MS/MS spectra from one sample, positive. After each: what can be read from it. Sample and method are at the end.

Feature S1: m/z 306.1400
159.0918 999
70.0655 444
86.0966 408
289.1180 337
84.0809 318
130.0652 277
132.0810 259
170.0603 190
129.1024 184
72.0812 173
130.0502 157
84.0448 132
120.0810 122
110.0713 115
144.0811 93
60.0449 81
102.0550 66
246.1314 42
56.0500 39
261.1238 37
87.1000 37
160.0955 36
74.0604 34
Low-mass fragments fit 159.0918 C10H11N2+, 110.0713 C5H8N3+, 102.0550 C4H8NO2+, 86.0966 C5H12N+, 84.0809 C5H10N+, 84.0448 C4H6NO+, 72.0812 C4H10N+, 70.0655 C4H8N+, 60.0449 C2H6NO+. Formula: undetermined. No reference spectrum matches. Retention 0.7 min.

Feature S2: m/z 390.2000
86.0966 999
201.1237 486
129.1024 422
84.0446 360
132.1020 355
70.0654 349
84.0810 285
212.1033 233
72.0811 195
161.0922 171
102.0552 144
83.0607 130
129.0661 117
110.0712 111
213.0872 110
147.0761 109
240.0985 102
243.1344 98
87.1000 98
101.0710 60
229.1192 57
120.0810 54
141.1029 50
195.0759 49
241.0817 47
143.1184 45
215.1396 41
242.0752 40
Low-mass fragments fit 161.0922 C6H13N2O3+, 147.0761 C5H11N2O3+, 132.1020 C6H14NO2+, 129.1024 C6H13N2O+, 129.0661 C5H9N2O2+, 120.0810 C8H10N+, 110.0712 C5H8N3+, 102.0552 C4H8NO2+, 101.0710 C4H9N2O+, 86.0966 C5H12N+, 84.0810 C5H10N+, 84.0446 C4H6NO+, 83.0607 C4H7N2+, 72.0811 C4H10N+, 70.0654 C4H8N+. Formula candidates: C18H29N3NaO5+, score 0.08. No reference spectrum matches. Retention 0.8 min.

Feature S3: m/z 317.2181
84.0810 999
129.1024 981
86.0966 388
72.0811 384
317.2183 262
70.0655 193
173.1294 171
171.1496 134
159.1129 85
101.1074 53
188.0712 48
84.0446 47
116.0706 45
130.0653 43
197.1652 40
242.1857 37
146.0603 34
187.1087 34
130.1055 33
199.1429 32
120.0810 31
[M+H]+ of C14H28N4O4; a weak lead is isoleucylglycyllysine, CCC(C)C(N)C(=O)NCC(=O)NC(CCCCN)C(=O)O or something close to it. Likely class: Polypeptides. Retention 1.8 min.
Possible structures for C14H28N4O4 [M+H]+ (probability): leucylglycyllysine, CC(C)CC(N)C(=O)NCC(=O)NC(CCCCN)C(=O)O, p=0.15 | isoleucylglycyllysine, CCC(C)C(N)C(=O)NCC(=O)NC(CCCCN)C(=O)O, p=0.06 | not listed, p=0.79
Peaks: m/z 317.2183 C14H29N4O4+ precursor | m/z 173.1294 C8H17N2O2+ | m/z 171.1496 C9H19N2O+ | m/z 159.1129 C7H15N2O2+ | m/z 130.0653 C9H8N+ | m/z 129.1024 C6H13N2O+ | m/z 116.0706 C5H10NO2+ | m/z 101.1074 C5H13N2+ | m/z 86.0966 C5H12N+ | m/z 84.0810 C5H10N+ | m/z 84.0446 C4H6NO+ | m/z 72.0811 C4H10N+ | m/z 70.0655 C4H8N+

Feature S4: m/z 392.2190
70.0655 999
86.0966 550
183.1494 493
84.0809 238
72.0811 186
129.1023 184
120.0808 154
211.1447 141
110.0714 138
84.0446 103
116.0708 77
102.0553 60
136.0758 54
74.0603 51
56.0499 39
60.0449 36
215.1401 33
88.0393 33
Ion C20H30N3O5+, likely [M+H]+ of C20H29N3O5; structure open. Retention 2.2 min.
Peaks: m/z 211.1447 C11H19N2O2+ | m/z 183.1494 C10H19N2O+ | m/z 136.0758 C8H10NO+ | m/z 129.1023 C6H13N2O+ | m/z 120.0808 C8H10N+ | m/z 116.0708 C5H10NO2+ | m/z 110.0714 C5H8N3+ | m/z 102.0553 C4H8NO2+ | m/z 86.0966 C5H12N+ | m/z 84.0809 C5H10N+ | m/z 84.0446 C4H6NO+ | m/z 74.0603 C3H8NO+ | m/z 72.0811 C4H10N+ | m/z 70.0655 C4H8N+

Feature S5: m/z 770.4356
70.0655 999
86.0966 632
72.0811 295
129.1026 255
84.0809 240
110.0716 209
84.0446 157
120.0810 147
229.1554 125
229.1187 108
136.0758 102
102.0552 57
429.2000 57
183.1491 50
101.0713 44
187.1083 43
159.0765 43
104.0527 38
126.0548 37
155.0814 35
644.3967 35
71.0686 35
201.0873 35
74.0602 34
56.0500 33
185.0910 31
Low-mass fragments fit 136.0758 C8H10NO+, 129.1026 C6H13N2O+, 120.0810 C8H10N+, 110.0716 C5H8N3+, 102.0552 C4H8NO2+, 86.0966 C5H12N+, 84.0809 C5H10N+, 84.0446 C4H6NO+, 72.0811 C4H10N+, 70.0655 C4H8N+. Formula: undetermined. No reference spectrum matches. Retention 3.4 min.

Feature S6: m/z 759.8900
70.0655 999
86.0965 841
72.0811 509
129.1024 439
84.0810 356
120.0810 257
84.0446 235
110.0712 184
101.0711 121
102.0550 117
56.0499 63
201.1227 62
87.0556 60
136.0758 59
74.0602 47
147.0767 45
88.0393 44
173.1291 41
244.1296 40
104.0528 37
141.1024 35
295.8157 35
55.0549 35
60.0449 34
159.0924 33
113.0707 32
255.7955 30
Low-mass fragments fit 136.0758 C8H10NO+, 129.1024 C6H13N2O+, 120.0810 C8H10N+, 110.0712 C5H8N3+, 102.0550 C4H8NO2+, 101.0711 C4H9N2O+, 87.0556 C3H7N2O+, 86.0965 C5H12N+, 84.0810 C5H10N+, 84.0446 C4H6NO+, 72.0811 C4H10N+, 70.0655 C4H8N+, 56.0499 C3H6N+. Formula: undetermined. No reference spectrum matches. Retention 3.7 min.

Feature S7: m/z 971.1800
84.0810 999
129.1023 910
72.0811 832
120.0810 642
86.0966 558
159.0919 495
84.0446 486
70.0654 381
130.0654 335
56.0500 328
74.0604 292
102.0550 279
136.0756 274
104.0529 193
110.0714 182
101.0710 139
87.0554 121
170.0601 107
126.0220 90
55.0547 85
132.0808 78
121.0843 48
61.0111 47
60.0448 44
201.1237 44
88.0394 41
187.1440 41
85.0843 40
Low-mass fragments fit 159.0919 C10H11N2+, 136.0756 C8H10NO+, 132.0808 C9H10N+, 130.0654 C9H8N+, 129.1023 C6H13N2O+, 120.0810 C8H10N+, 110.0714 C5H8N3+, 102.0550 C4H8NO2+, 101.0710 C4H9N2O+, 87.0554 C3H7N2O+, 86.0966 C5H12N+, 84.0810 C5H10N+, 84.0446 C4H6NO+, 74.0604 C3H8NO+, 72.0811 C4H10N+, 70.0654 C4H8N+, 56.0500 C3H6N+, 55.0547 C4H7+. Formula: undetermined. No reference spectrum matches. Retention 3.9 min.

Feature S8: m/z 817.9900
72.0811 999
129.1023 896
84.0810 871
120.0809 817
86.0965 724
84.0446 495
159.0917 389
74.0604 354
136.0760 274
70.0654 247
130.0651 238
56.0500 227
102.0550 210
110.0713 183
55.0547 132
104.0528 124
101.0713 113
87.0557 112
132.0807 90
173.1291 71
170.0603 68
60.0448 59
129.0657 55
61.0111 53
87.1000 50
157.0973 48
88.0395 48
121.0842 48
Low-mass fragments fit 173.1291 C8H17N2O2+, 159.0917 C10H11N2+, 136.0760 C8H10NO+, 132.0807 C9H10N+, 130.0651 C9H8N+, 129.1023 C6H13N2O+, 129.0657 C5H9N2O2+, 120.0809 C8H10N+, 110.0713 C5H8N3+, 102.0550 C4H8NO2+, 101.0713 C4H9N2O+, 87.0557 C3H7N2O+, 86.0965 C5H12N+, 84.0810 C5H10N+, 84.0446 C4H6NO+, 74.0604 C3H8NO+, 72.0811 C4H10N+, 70.0654 C4H8N+, 60.0448 C2H6NO+, 56.0500 C3H6N+, 55.0547 C4H7+. Formula: undetermined. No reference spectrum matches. Retention 3.9 min.

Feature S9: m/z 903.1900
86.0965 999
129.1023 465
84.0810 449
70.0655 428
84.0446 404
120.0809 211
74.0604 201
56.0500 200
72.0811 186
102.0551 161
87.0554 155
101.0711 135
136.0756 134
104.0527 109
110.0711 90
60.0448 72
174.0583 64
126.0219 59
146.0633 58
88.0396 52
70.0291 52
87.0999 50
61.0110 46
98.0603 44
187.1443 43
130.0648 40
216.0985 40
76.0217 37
Low-mass fragments fit 136.0756 C8H10NO+, 129.1023 C6H13N2O+, 120.0809 C8H10N+, 110.0711 C5H8N3+, 102.0551 C4H8NO2+, 101.0711 C4H9N2O+, 88.0396 C3H6NO2+, 87.0554 C3H7N2O+, 86.0965 C5H12N+, 84.0810 C5H10N+, 84.0446 C4H6NO+, 74.0604 C3H8NO+, 72.0811 C4H10N+, 70.0655 C4H8N+, 70.0291 C3H4NO+, 60.0448 C2H6NO+, 56.0500 C3H6N+. Formula: undetermined. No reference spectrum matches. Retention 4.1 min.

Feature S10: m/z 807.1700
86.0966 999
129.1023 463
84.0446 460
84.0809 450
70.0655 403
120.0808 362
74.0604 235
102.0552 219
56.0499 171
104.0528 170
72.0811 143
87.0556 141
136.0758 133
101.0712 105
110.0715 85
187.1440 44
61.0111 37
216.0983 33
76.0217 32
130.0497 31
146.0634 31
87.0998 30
Low-mass fragments fit 136.0758 C8H10NO+, 129.1023 C6H13N2O+, 120.0808 C8H10N+, 110.0715 C5H8N3+, 102.0552 C4H8NO2+, 101.0712 C4H9N2O+, 87.0556 C3H7N2O+, 86.0966 C5H12N+, 84.0809 C5H10N+, 84.0446 C4H6NO+, 74.0604 C3H8NO+, 72.0811 C4H10N+, 70.0655 C4H8N+, 56.0499 C3H6N+. Formula: undetermined. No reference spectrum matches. Retention 4.2 min.

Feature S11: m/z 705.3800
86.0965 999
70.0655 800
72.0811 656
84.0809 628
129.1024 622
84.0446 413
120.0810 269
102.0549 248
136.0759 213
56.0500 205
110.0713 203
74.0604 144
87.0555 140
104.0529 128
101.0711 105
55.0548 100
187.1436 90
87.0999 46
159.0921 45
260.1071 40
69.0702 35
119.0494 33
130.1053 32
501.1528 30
Low-mass fragments fit 136.0759 C8H10NO+, 129.1024 C6H13N2O+, 120.0810 C8H10N+, 110.0713 C5H8N3+, 102.0549 C4H8NO2+, 101.0711 C4H9N2O+, 87.0555 C3H7N2O+, 86.0965 C5H12N+, 84.0809 C5H10N+, 84.0446 C4H6NO+, 74.0604 C3H8NO+, 72.0811 C4H10N+, 70.0655 C4H8N+, 56.0500 C3H6N+, 55.0548 C4H7+. Formula: undetermined. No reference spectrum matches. Retention 4.6 min.

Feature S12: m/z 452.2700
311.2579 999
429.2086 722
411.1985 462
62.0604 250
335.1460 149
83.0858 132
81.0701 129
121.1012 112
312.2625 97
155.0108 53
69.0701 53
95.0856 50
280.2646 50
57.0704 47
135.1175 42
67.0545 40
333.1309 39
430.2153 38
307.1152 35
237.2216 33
Low-mass fragments fit 121.1012 C9H13+, 95.0856 C7H11+, 83.0858 C6H11+, 81.0701 C6H9+, 69.0701 C5H9+, 62.0604 C2H8NO+. Formula: undetermined. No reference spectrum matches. Retention 5.7 min.

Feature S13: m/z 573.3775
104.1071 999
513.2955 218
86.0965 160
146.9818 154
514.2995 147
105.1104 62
Low-mass fragments fit 104.1071 C5H14NO+, 86.0965 C5H12N+. Formula: undetermined. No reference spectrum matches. Retention 7.0 min.

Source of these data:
Sample origin: Mus musculus
Acquired on: Q Exactive
Sample: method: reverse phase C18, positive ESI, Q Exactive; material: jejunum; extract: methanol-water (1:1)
Study: ABX 3D Mouse Plates 1-16
